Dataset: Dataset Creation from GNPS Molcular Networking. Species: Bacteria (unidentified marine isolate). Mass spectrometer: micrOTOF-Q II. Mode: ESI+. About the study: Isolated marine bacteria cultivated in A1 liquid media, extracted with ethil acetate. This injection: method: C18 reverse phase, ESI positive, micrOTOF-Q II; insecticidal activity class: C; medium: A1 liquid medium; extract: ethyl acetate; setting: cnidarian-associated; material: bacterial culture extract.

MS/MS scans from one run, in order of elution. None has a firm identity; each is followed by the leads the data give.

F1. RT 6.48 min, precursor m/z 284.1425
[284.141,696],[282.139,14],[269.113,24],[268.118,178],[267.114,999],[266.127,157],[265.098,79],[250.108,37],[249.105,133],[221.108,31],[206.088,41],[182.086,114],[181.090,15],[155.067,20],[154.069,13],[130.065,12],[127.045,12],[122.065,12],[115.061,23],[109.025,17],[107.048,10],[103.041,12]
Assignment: Reads as metal adduct ion.

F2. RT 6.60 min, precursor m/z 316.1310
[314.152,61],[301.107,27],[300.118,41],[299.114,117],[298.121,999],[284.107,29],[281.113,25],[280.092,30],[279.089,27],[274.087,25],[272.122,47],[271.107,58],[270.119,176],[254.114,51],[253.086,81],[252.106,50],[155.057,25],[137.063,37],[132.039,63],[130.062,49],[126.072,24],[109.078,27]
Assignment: Best ion formula, uncertain: C16H18N3O4+. This scan alone may not settle the call.

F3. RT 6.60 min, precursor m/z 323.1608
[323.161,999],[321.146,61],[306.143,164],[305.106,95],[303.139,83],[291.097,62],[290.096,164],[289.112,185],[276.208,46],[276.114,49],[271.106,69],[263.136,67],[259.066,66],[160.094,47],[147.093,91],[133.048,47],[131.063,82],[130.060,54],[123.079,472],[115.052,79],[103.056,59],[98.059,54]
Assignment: Best ion formula, uncertain: C16H23N2O5+. This scan alone may not settle the call.

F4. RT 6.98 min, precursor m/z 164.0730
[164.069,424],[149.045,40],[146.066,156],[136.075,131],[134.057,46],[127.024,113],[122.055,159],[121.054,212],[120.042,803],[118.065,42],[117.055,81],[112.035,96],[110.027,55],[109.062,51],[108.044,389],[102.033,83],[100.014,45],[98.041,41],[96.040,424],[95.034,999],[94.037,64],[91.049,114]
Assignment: C9H10NO2+; most likely C9H9NO2 as [M+H]+. No structure assigned. Some main peaks are unassigned, so the spectrum may be mixed.

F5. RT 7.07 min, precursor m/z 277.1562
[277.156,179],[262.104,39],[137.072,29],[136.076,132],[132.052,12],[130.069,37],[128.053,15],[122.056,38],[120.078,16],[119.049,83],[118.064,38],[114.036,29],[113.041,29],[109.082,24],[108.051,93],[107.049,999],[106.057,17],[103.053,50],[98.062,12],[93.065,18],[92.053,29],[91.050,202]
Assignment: [M+H]+ of C15H20N2O3; a weak lead is Cyclo(Tyr-Leu), CC(C)CC1NC(=O)C(Cc2ccc(O)cc2)NC1=O or something close to it. Class: Carboxylic acids and derivatives.
Fragment ions: 277.156 C15H21N2O3+ (precursor) | 136.076 C8H10NO+ loss of C7H11NO2 | 119.049 C8H7O+ loss of C7H14N2O2 | 107.049 C7H7O+ loss of C8H14N2O2 | 103.053 C8H7+ loss of C7H14N2O3 | 91.050 C2H7N2O2+ loss of C13H14O
Ranked candidates for C15H20N2O3 [M+H]+: Cyclo(Tyr-Leu), CC(C)CC1NC(=O)C(Cc2ccc(O)cc2)NC1=O 0.56 | CCC(C)C1NC(=O)C(Cc2ccc(O)cc2)NC1=O 0.14 | other 0.30

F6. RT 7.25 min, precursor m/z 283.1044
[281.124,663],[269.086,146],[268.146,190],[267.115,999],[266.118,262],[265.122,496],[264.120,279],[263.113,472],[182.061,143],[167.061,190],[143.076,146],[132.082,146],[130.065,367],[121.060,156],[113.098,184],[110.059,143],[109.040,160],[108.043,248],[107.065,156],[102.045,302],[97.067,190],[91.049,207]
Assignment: Best ion formula, uncertain: C14H16N2NaO3+. Another ion of the same compound would help confirm this.

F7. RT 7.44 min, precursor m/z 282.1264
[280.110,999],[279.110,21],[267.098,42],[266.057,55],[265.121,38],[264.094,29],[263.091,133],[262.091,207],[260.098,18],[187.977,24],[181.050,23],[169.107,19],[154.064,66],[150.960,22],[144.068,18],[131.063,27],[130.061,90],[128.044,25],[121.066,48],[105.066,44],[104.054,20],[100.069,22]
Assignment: Best ion formula, uncertain: C16H16N3O2+. Another ion of the same compound would help confirm this.

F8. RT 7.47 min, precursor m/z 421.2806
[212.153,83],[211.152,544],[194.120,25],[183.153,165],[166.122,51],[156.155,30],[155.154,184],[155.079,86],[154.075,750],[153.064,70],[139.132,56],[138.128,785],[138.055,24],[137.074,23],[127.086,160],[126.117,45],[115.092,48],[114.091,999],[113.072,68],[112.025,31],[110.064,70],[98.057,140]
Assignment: Best ion formula, uncertain: C22H37N4O4+.
Fragment ions: 211.152 C10H19N4O+ | 166.122 C10H16NO+ | 155.154 C9H19N2+ | 153.064 C7H9N2O2+ | 138.128 C9H16N+ | 127.086 C6H11N2O+ | 114.091 C6H12NO+ | 113.072 C5H9N2O+
Ranked candidates for C11H18N2O2 [2M+H]+: Cyclo(proline-leucine), CC(C)CC1NC(=O)C2CCCN2C1=O 0.30 | other 0.70

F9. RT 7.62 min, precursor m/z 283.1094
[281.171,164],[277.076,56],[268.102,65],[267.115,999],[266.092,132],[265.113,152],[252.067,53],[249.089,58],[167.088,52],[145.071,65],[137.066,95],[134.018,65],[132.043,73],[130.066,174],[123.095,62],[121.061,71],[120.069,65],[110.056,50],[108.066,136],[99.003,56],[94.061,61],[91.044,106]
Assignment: Best ion formula, uncertain: C16H15N2O3+. This scan alone may not settle the call.

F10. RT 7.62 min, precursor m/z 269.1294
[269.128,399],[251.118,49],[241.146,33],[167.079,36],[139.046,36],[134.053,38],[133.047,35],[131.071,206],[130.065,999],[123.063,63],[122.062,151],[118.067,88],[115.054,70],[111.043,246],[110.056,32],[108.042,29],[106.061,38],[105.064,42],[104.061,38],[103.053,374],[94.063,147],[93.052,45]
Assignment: C16H17N2O2+; most likely C16H16N2O2 as [M+H]+. No structure assigned.
Fragment ions: 251.118 C16H15N2O+ loss of H2O | 130.065 C9H8N+ loss of C7H9NO2 | 115.054 C9H7+ loss of C7H10N2O2 | 111.043 C6H7O2+ loss of C10H10N2 | 105.064 C3H9N2O2+ loss of C13H8 | 103.053 C8H7+ loss of C8H10N2O2 | 94.063 C6H8N+ loss of C10H9NO2

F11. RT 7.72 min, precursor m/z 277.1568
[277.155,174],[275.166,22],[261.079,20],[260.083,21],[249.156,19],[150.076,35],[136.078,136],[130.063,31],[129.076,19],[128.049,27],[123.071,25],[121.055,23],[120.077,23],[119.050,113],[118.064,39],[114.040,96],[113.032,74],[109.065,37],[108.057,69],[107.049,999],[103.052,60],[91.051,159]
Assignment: Likely Cyclo(Tyr-Leu), CC(C)CC1NC(=O)C(Cc2ccc(O)cc2)NC1=O or a close isomer (C15H20N2O3, [M+H]+). Class: Carboxylic acids and derivatives.
Fragment ions: 277.155 C15H21N2O3+ (precursor) | 119.050 C8H7O+ loss of C7H14N2O2 | 107.049 C7H7O+ loss of C8H14N2O2 | 91.051 C2H7N2O2+ loss of C13H14O
Ranked candidates for C15H20N2O3 [M+H]+: Cyclo(Tyr-Leu), CC(C)CC1NC(=O)C(Cc2ccc(O)cc2)NC1=O 0.77 | CCC(C)C1NC(=O)C(Cc2ccc(O)cc2)NC1=O 0.14 | other 0.09

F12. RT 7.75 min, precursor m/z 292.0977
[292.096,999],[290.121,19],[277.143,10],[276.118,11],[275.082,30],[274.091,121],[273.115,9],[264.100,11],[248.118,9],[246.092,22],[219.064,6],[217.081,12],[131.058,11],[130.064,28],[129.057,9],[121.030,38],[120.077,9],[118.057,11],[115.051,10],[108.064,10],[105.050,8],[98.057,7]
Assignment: Ion formula C18H14NO3+; adduct and structure open. This scan alone may not settle the call.

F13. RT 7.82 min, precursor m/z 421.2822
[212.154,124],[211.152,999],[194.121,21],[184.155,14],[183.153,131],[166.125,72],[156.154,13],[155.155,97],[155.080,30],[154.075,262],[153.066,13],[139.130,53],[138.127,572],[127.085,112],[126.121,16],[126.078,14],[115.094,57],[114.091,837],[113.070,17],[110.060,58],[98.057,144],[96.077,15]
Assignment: Best ion formula, uncertain: C22H37N4O4+.
Fragment ions: 155.155 C9H19N2+ | 138.127 C9H16N+ | 127.085 C6H11N2O+ | 114.091 C6H12NO+ | 110.060 C6H8NO+
Ranked candidates for C11H18N2O2 [2M+H]+: Cyclo(proline-leucine), CC(C)CC1NC(=O)C2CCCN2C1=O 0.30 | other 0.70

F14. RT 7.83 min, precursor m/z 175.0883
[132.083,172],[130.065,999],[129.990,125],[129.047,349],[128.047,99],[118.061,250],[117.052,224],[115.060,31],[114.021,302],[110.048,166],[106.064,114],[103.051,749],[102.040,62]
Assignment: C10H11N2O+; most likely C10H10N2O as [M+H]+. No structure assigned. Some main peaks are unassigned, so the spectrum may be mixed.

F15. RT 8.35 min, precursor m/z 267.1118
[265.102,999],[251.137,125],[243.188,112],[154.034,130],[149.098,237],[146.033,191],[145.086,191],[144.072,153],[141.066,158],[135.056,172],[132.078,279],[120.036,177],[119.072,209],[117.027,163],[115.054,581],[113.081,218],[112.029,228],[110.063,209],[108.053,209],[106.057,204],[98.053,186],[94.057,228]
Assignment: Best ion formula, uncertain: C16H15N2O2+. This scan alone may not settle the call. Some main peaks are unassigned, so the spectrum may be mixed.
